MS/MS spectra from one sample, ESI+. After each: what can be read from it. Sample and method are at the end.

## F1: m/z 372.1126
74.005 (24, C2H4NS+), 122.027 (34, C3H8NO2S+), 125.023 (6, C6H5O3+), 131.085 (5, C10H11+), 141.017 (22, C6H5O4+), 146.029 (7), 163.075 (5, C10H11O2+), 172.990 (100, C6H5O4S+ (loss of C10H17NO3)), 198.021 (14, C8H8NO3S+ (loss of C8H14O4)), 216.032 (11, C8H10NO4S+ (loss of C8H12O3)), 219.045 (7), 226.018 (9, C9H8NO4S+ (loss of C7H14O3)), 229.015 (6, C9H9O5S+ (loss of C7H13NO2)), 244.028 (15, C9H10NO5S+ (loss of C7H12O2)), 245.012 (68, C9H9O6S+ (loss of C7H13NO)), 246.041 (5, C9H12NO5S+ (loss of C7H10O2)), 255.957 (7), 262.037 (38, C9H12NO6S+ (loss of C7H10O))
-> Likely formula C16H21NO7S ([M+H]+, ion C16H22NO7S+). Likely class: Carboxylic acids and derivatives. Eluted at 156 s.

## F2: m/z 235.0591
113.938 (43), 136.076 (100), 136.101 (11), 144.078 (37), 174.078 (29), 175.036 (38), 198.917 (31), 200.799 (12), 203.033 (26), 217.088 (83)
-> Precursor loses C2H4O2 to 175.036. No formula scored well. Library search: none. Eluted at 142 s.

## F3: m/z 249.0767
43.017 (100, C2H3O+), 53.001 (34, C3HO+ (loss of C10H12O4)), 53.038 (6, C4H5+ (loss of C9H8O5)), 55.017 (11, C3H3O+ (loss of C10H10O4)), 55.053 (15, C4H7+ (loss of C9H6O5)), 56.048 (9), 60.985 (6), 65.038 (5, C5H5+ (loss of C8H8O5)), 68.997 (12, C3HO2+ (loss of C10H12O3)), 77.039 (6, C6H5+ (loss of C7H8O5)), 91.054 (9, C7H7+ (loss of C6H6O5)), 95.013 (11, C5H3O2+ (loss of C8H10O3)), 105.069 (26, C8H9+ (loss of C5H4O5)), 115.053 (6), 120.953 (4), 182.934 (10), 208.923 (6)
-> Likely formula C13H12O5 ([M+H]+, ion C13H13O5+). Eluted at 143 s.

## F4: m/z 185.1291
41.038 (100, C3H5+ (loss of C6H12N2O2)), 43.016 (24), 44.049 (83, C2H6N+ (loss of C7H11NO2)), 51.022 (21, C4H3+ (loss of C5H14N2O2)), 56.048 (8, C3H6N+ (loss of C6H11NO2)), 56.965 (14), 57.069 (9, C4H9+ (loss of C5H8N2O2)), 58.066 (7, C3H8N+ (loss of C6H9NO2)), 69.069 (13, C5H9+ (loss of C4H8N2O2)), 80.964 (11), 83.048 (16, C5H7O+ (loss of C4H10N2O)), 104.957 (9), 106.979 (17), 113.037 (9), 116.061 (16, C9H8+•), 128.059 (20), 138.951 (6), 153.032 (9)
-> Likely formula C9H16N2O2 ([M+H]+, ion C9H17N2O2+). Eluted at 142 s.
Chance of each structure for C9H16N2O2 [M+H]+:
Apronal, C=CCC(C(=O)NC(N)=O)C(C)C 13%
none of these 87%

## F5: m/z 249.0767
43.017 (33, C2H3O+), 55.017 (14, C3H3O+ (loss of C10H10O4)), 55.054 (14, C4H7+ (loss of C9H6O5)), 57.033 (12, C3H5O+ (loss of C10H8O4)), 67.054 (19, C5H7+ (loss of C8H6O5)), 81.032 (7), 81.070 (8, C6H9+ (loss of C7H4O5)), 91.055 (11), 109.066 (11), 119.049 (8, C8H7O+ (loss of C5H6O4)), 123.009 (12), 127.056 (12), 129.071 (10), 139.002 (100), 147.080 (6, C10H11O+ (loss of C3H2O4)), 161.061 (17), 195.028 (7, C9H7O5+ (loss of C4H6)), 198.930 (24)
-> Best ion formula, uncertain: C13H13O5+. Eluted at 143 s.

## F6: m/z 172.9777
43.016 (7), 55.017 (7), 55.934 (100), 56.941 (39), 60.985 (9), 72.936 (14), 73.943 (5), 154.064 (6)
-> Likely inorganic or metal-containing ion. Eluted at 147 s.

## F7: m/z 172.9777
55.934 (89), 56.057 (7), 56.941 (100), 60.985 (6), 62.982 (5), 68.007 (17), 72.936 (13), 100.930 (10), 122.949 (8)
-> Likely inorganic or metal-containing ion. Eluted at 152 s.

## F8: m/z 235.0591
122.081 (8), 123.042 (8), 194.064 (14), 203.032 (87, C9H8NaO4+ (loss of CH4O)), 204.035 (7), 217.047 (5, C10H10NaO4+ (loss of H2O)), 235.058 (100, C10H12NaO5+ precursor)
-> Best ion formula, uncertain: C10H12NaO5+. Eluted at 142 s.

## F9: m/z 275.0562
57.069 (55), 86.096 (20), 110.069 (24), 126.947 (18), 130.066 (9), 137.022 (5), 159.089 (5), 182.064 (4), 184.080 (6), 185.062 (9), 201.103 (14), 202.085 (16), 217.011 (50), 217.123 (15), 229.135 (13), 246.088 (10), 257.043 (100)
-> Precursor loses H2O to 257.043. Low-mass fragments fit 57.069 C4H9+. No formula scored well. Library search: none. Eluted at 153 s.

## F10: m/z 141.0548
41.038 (100, C3H5+ (loss of C4H4O3)), 56.964 (40), 64.026 (7), 65.038 (48, C5H5+ (loss of C2H4O3))
-> Likely formula C7H8O3 ([M+H]+, ion C7H9O3+). Eluted at 157 s.

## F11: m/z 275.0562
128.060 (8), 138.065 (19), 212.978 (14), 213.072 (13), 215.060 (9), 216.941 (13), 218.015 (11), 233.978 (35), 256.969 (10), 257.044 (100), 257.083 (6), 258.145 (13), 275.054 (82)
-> Likely formula C14H10O6 ([M+H]+, ion C14H11O6+). Eluted at 153 s.

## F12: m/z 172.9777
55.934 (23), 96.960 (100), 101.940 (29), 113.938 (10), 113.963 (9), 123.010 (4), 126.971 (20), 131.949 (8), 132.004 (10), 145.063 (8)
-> Likely inorganic or metal-containing ion. Eluted at 152 s.

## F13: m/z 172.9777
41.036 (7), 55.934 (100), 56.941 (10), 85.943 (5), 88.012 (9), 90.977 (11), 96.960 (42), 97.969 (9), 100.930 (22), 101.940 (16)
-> Likely inorganic or metal-containing ion. Eluted at 152 s.

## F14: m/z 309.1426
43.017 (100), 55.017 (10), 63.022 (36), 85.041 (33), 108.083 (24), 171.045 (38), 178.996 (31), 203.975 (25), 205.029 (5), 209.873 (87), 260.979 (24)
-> Low-mass fragments fit 55.017 C3H3O+, 43.017 C2H3O+. No formula scored well. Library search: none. Eluted at 153 s.

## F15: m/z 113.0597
43.017 (100, C2H3O+ (loss of C4H6O)), 44.996 (57, CHO2+ (loss of C5H8)), 53.001 (19), 55.934 (32)
-> Likely formula C6H8O2 ([M+H]+, ion C6H9O2+). Eluted at 146 s.

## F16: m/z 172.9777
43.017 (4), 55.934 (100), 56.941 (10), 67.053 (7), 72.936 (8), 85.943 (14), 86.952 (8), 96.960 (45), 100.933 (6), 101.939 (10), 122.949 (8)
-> Likely inorganic or metal-containing ion. Eluted at 156 s.

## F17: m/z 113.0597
41.038 (29, C3H5+ (loss of C3H4O2)), 43.017 (100, C2H3O+ (loss of C4H6O)), 56.964 (16), 67.935 (4), 71.929 (9)
-> The ion is C6H9O2+. Eluted at 144 s.
Chance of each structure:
Mevalolactone, CC1(O)CCOC(=O)C1 as [M+H-H2O]+ 21%
1,3-Cyclohexanedione, O=C1CCCC(=O)C1 as [M+H]+ 4%
none of these 75%

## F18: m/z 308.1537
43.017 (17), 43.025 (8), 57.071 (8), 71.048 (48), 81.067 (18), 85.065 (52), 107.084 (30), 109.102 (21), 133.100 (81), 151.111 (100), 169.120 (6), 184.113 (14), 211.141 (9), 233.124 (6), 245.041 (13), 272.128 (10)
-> The ion is C13H26NO5S+. A better scan would help confirm this. Eluted at 148 s.

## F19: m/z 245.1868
44.049 (5, C2H6N+), 86.096 (100, C5H12N+ (loss of C7H13NO3)), 91.053 (14, C7H7+ (loss of C5H18N2O3)), 120.079 (9), 123.043 (13, C7H7O2+ (loss of C5H18N2O)), 163.978 (5), 209.872 (4), 228.978 (4)
-> [M+H]+ of C12H24N2O3; a weak lead is Leucylleucine, CC(C)CC(N)C(=O)NC(CC(C)C)C(=O)O or something close to it. Likely class: Carboxylic acids and derivatives. Eluted at 151 s.
Chance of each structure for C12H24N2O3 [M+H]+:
Leucylleucine, CC(C)CC(N)C(=O)NC(CC(C)C)C(=O)O 64%
H-Leu-Ile-OH, CCC(C)C(NC(=O)C(N)CC(C)C)C(=O)O 4%
none of these 32%

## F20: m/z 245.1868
86.096 (100, C5H12N+ (loss of C7H13NO3)), 132.101 (16, C6H14NO2+ (loss of C6H11NO)), 245.186 (23, C12H25N2O3+ precursor)
-> [M+H]+ of C12H24N2O3; a weak lead is Leucylleucine, CC(C)CC(N)C(=O)NC(CC(C)C)C(=O)O or something close to it. Likely class: Carboxylic acids and derivatives. Eluted at 148 s.
Chance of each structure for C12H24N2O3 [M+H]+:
Leucylleucine, CC(C)CC(N)C(=O)NC(CC(C)C)C(=O)O 54%
H-Leu-Ile-OH, CCC(C)C(NC(=O)C(N)CC(C)C)C(=O)O 5%
H-Ile-Leu-OH, CCC(C)C(N)C(=O)NC(CC(C)C)C(=O)O 4%
Isoleucylisoleucine, CCC(C)C(N)C(=O)NC(C(=O)O)C(C)CC 3%
none of these 34%

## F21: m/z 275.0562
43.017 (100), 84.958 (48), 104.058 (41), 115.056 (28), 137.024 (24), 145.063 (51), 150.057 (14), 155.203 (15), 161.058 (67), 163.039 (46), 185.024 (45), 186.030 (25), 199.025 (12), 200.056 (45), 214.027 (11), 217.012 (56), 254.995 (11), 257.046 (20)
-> Best ion formula, uncertain: C14H11O6+. A better scan would help confirm this. Eluted at 153 s.

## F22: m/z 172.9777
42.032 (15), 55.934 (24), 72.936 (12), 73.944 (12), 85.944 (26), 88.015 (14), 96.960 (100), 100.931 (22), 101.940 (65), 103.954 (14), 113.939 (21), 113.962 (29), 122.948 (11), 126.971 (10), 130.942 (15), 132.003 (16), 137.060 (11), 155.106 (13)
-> Likely inorganic or metal-containing ion. Eluted at 156 s.

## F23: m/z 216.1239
41.037 (17, C3H5+ (loss of C7H13NO4)), 43.017 (42, C2H3O+ (loss of C8H15NO3)), 55.017 (19, C3H3O+ (loss of C7H15NO3)), 55.054 (15, C4H7+ (loss of C6H11NO4)), 67.054 (15, C5H7+ (loss of C5H11NO4)), 70.064 (19, C4H8N+ (loss of C6H10O4)), 71.049 (61, C4H7O+ (loss of C6H11NO3)), 85.064 (8, C5H9O+ (loss of C5H9NO3)), 86.059 (52, C4H8NO+ (loss of C6H10O3)), 95.049 (91, C6H7O+ (loss of C4H11NO3)), 96.043 (12), 113.060 (100, C6H9O2+ (loss of C4H9NO2)), 117.069 (20, C9H9+ (loss of CH9NO4)), 128.069 (23, C6H10NO2+ (loss of C4H8O2)), 198.931 (13)
-> The ion is C10H18NO4+. A better scan would help confirm this. Eluted at 148 s.
Chance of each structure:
Ethylene glycol dimethacrylate, C=C(C)C(=O)OCCOC(=O)C(=C)C as [M+NH4]+ 9%
(3-methyl-6-oxooxan-3-yl) 2-methylprop-2-enoate, C=C(C)C(=O)OC1(C)CCC(=O)OC1 as [M+NH4]+ 8%
Fuscoatramide, CC(=CC(=O)NCCCC(=O)O)CCO as [M+H]+ 7%
(4-methyl-2-oxooxan-4-yl) 2-methylprop-2-enoate, C=C(C)C(=O)OC1(C)CCOC(=O)C1 as [M+NH4]+ 4%
none of these 72%

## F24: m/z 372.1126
122.027 (5, C3H8NO2S+), 172.991 (11), 244.027 (7, C9H10NO5S+ (loss of C7H12O2)), 245.012 (16, C9H9O6S+ (loss of C7H13NO)), 262.038 (100, C9H12NO6S+ (loss of C7H10O)), 372.111 (8, C16H22NO7S+ precursor)
-> Likely formula C16H21NO7S ([M+H]+, ion C16H22NO7S+). Eluted at 156 s.

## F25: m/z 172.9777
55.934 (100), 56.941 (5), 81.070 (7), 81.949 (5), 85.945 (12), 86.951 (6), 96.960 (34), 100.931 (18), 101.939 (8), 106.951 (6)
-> Likely inorganic or metal-containing ion. Eluted at 145 s.

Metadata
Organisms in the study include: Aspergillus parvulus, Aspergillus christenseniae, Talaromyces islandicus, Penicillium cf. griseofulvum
MS platform: 6545 Q-TOF LC/MS
Study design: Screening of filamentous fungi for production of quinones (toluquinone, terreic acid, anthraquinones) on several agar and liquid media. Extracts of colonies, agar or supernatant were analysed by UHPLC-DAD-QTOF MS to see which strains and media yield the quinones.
Study: Production of fungal quinones - problems and prospects MS data
Keywords: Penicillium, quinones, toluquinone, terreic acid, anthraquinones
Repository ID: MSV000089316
